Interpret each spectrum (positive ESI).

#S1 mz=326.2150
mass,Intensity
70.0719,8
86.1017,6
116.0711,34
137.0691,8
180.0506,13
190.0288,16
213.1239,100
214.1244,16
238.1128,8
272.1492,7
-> Ion formula probably C21H28NO2+. This scan alone may not settle the call. Much of the strong signal is not assigned to this ion. Retention 1.7 min.

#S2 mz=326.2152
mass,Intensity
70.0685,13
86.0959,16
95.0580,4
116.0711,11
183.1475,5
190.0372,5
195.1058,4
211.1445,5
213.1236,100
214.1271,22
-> Ion formula probably C21H28NO2+. This scan alone may not settle the call. Much of the strong signal is not assigned to this ion. Retention 1.8 min.

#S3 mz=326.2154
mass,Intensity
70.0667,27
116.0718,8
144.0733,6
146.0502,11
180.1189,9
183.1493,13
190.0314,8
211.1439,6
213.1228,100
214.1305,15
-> Ion formula probably C21H28NO2+. This scan alone may not settle the call. Much of the strong signal is not assigned to this ion. Retention 1.9 min.

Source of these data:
Source: Pseudomonas aeruginosa
Instrument: microTOF LC
Sample: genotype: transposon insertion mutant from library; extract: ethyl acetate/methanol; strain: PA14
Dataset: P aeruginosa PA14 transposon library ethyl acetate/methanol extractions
Keywords: proteomics
